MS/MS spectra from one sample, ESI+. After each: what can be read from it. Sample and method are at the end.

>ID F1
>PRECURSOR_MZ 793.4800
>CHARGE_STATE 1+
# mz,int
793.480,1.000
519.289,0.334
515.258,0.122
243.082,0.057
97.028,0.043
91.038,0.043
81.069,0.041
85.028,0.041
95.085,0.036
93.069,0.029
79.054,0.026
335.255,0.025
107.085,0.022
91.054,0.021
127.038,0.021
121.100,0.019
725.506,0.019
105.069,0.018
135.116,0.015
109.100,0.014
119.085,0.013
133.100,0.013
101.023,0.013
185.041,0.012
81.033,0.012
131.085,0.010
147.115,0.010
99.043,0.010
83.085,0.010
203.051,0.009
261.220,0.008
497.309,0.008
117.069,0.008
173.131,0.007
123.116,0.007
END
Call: Low-mass fragments fit 127.038 C6H7O3+, 121.100 C9H13+, 107.085 C8H11+, 105.069 C8H9+, 97.028 C5H5O2+, 95.085 C7H11+, 93.069 C7H9+, 91.054 C7H7+, 91.038 C3H7O3+, 85.028 C4H5O2+, 81.069 C6H9+, 79.054 C6H7+. RT 11.6 min.

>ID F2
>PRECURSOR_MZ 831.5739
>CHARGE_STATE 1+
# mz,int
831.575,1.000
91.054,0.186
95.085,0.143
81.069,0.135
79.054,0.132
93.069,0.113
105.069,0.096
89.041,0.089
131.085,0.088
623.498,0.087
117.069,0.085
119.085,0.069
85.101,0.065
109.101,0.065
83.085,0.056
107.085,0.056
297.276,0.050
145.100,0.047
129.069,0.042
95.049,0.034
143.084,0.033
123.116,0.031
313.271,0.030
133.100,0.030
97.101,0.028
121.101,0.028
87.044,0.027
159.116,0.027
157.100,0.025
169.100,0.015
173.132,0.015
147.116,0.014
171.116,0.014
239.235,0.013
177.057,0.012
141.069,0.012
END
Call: Low-mass fragments fit 173.132 C13H17+, 171.116 C13H15+, 169.100 C13H13+, 159.116 C12H15+, 157.100 C12H13+, 147.116 C11H15+, 145.100 C11H13+, 143.084 C11H11+, 141.069 C11H9+, 133.100 C10H13+, 131.085 C10H11+, 129.069 C10H9+, 123.116 C9H15+, 121.101 C9H13+, 119.085 C9H11+, 117.069 C9H9+, 109.101 C8H13+, 107.085 C8H11+, 105.069 C8H9+, 97.101 C7H13+, 95.085 C7H11+, 95.049 C6H7O+, 93.069 C7H9+, 91.054 C7H7+, 87.044 C4H7O2+, 85.101 C6H13+, 83.085 C6H11+, 81.069 C6H9+, 79.054 C6H7+. Possible markers: 91.054 (benzyl or tropylium). RT 11.9 min.

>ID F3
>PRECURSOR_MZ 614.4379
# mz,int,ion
596.428,1.000,C32H63NNaO5S+ loss of H2O
356.221,0.847,C17H35NNaO3S+
339.195,0.309,C17H32NaO3S+
280.223,0.291,C15H31NNaO2+
104.961,0.228,H2NaO3S+
398.231,0.155,C19H37NNaO4S+
516.472,0.145,C32H63NNaO2+ loss of H2O4S
145.987,0.097,C2H5NNaO3S+
91.057,0.088,C4H11S+
357.067,0.088,
301.058,0.085,
281.208,0.069,C15H30NaO3+
275.233,0.064,C17H32NaO+
81.070,0.061,C6H9+
287.005,0.046,
82.026,0.043,C2H5NNaO+
374.229,0.043,
274.247,0.039,
359.065,0.039,
109.100,0.038,
241.092,0.038,
95.085,0.037,
259.238,0.030,
135.117,0.029,
356.072,0.029,
93.054,0.028,
467.474,0.026,
191.993,0.026,
326.672,0.025,
397.250,0.024,
203.183,0.023,
225.947,0.023,
586.992,0.023,
516.404,0.022,
83.085,0.022,
498.464,0.022,
END
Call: Best ion formula, uncertain: C32H65NNaO6S+. RT 11.9 min.
Structure candidates for C32H65NO6S [M+Na]+, most likely first: CC(C)CCCCCCCCCCCC(O)C(CS(=O)(=O)O)NC(=O)C(O)CCCCCCCCCCC(C)C: 0.19; something else: 0.81

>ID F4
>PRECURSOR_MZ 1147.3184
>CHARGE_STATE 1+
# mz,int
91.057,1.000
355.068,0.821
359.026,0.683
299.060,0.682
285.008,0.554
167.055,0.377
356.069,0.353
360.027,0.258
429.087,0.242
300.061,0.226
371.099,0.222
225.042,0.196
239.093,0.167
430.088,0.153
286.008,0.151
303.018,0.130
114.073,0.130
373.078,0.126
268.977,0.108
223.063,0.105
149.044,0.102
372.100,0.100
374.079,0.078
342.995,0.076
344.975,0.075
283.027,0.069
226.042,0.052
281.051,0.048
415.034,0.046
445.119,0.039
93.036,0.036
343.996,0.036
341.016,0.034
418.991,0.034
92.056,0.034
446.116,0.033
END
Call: Likely siloxane background ion. RT 12.0 min.

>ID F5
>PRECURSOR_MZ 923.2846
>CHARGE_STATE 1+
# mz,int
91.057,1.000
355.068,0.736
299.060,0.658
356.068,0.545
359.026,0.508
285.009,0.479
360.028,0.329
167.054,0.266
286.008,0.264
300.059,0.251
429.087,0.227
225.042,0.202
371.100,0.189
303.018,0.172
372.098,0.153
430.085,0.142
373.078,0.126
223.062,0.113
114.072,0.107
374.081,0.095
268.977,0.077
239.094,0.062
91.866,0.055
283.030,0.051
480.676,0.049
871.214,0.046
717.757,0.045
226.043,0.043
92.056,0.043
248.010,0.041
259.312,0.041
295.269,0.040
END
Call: Likely siloxane background ion. RT 12.0 min.

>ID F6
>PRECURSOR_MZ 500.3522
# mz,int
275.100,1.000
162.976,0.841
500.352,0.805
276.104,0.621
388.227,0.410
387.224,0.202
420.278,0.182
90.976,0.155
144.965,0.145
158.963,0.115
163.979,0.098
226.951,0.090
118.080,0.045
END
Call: Likely formula C26H53O5P ([M+Na]+, ion C26H53NaO5P+). The selected precursor is its M+1 isotope peak. RT 12.2 min.

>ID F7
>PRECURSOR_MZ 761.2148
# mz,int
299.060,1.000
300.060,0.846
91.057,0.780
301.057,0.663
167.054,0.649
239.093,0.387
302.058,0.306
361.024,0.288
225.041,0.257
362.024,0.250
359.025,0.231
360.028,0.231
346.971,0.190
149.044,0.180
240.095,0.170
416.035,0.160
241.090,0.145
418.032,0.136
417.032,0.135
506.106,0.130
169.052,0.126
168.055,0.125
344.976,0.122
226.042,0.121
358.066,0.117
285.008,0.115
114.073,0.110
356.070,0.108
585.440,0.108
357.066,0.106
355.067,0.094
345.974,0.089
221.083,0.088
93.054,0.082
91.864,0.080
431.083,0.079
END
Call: Low-mass fragments fit 149.044 C6H5N4O+, 93.054 C3H9O3+. RT 12.2 min.

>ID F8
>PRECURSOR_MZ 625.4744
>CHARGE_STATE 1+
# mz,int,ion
145.060,1.000,C5H9N2O3+
223.204,0.606,C15H27O+
106.049,0.570,C3H8NO3+
280.225,0.545,C17H30NO2+
115.086,0.529,C5H11N2O+
237.220,0.397,C16H29O+
294.241,0.353,C18H32NO2+
367.257,0.336,C20H35N2O4+
252.231,0.318,C16H30NO+
266.246,0.256,C17H32NO+
381.273,0.207,C21H37N2O4+
83.085,0.170,C6H11+
351.298,0.156,C21H39N2O2+
385.266,0.154,C20H37N2O5+
116.033,0.141,C4H6NO3+
95.085,0.135,C7H11+
399.282,0.125,C21H39N2O5+
135.116,0.125,C10H15+
130.085,0.112,C6H12NO2+
121.100,0.111,C9H13+
607.462,0.104,C35H63N2O6+ loss of H2O
365.315,0.104,C22H41N2O2+
97.101,0.097,C7H13+
383.324,0.095,C22H43N2O3+
298.235,0.087,C17H32NO3+
366.298,0.082,C22H40NO3+
219.210,0.078,C16H27+
81.070,0.077,C6H9+
312.251,0.074,C18H34NO3+
109.100,0.073,C8H13+
111.116,0.070,C8H15+
88.039,0.069,C3H6NO2+
369.309,0.065,C21H41N2O3+
461.378,0.060,
328.246,0.055,C18H34NO4+
314.229,0.054,
END
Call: Likely formula C35H64N2O7 ([M+H]+, ion C35H65N2O7+). Class: Carboxylic acids and derivatives. RT 12.3 min.
Structure candidates for C35H64N2O7 [M+H]+, most likely first: CC(C)CCCCCCCC=CCCC(=O)OC(CCCCCCCCCC(C)C)CC(=O)NCC(=O)NC(CO)C(=O)O (in silico): 0.06; CCCCCC=CCCCCCCCC(=O)OC(CCCCCCC)CCCCCCC(=O)NCC(=O)NC(CO)C(=O)O: 0.05; something else: 0.89

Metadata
Source given for the study: environmental samples
Instrument: Q Exactive
Preparation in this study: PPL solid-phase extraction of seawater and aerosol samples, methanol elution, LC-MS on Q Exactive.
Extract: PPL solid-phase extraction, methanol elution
Material: seawater dissolved organic matter
Time: bloom 3
Data set: IIN - MART2018 Sea Spray Aerosol
MassIVE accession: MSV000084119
